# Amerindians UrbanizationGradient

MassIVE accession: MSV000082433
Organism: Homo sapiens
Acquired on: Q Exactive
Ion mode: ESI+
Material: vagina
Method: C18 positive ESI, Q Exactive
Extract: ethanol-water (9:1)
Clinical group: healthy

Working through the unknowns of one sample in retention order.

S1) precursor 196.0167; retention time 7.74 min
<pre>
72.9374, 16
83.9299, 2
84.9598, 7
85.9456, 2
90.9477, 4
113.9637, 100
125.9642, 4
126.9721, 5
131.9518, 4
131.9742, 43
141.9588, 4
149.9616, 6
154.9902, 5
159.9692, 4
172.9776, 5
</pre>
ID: Reads as inorganic or metal-containing ion.

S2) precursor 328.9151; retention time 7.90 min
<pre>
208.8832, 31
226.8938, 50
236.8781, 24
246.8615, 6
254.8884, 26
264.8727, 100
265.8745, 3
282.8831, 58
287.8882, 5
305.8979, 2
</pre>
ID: Reads as inorganic or metal-containing ion.

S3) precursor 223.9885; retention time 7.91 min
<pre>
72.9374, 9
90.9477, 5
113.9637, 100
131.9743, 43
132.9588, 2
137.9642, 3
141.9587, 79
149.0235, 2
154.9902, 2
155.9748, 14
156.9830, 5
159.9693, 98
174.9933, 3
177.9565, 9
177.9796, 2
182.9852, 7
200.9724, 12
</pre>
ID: Reads as inorganic or metal-containing ion.

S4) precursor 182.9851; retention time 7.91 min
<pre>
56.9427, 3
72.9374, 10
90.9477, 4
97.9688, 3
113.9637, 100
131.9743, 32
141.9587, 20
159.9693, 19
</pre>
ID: Reads as inorganic or metal-containing ion.

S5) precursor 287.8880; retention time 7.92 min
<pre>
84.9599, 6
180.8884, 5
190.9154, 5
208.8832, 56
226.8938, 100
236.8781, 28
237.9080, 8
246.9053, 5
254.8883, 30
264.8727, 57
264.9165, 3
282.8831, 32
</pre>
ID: Reads as inorganic or metal-containing ion.

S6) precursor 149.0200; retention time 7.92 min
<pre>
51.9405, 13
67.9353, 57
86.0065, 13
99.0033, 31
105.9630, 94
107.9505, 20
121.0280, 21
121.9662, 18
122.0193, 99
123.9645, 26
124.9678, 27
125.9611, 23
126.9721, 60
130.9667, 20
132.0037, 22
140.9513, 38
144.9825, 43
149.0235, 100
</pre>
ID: Reads as inorganic or metal-containing ion.

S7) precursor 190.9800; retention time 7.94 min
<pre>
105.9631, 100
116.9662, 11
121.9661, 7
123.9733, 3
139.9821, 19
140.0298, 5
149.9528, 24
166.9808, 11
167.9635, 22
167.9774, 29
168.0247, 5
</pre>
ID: Reads as inorganic or metal-containing ion.

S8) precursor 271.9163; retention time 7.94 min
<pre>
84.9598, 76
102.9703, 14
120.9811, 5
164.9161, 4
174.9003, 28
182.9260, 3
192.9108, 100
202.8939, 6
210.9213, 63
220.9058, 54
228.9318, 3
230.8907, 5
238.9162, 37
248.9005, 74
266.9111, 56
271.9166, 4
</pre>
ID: Reads as inorganic or metal-containing ion.
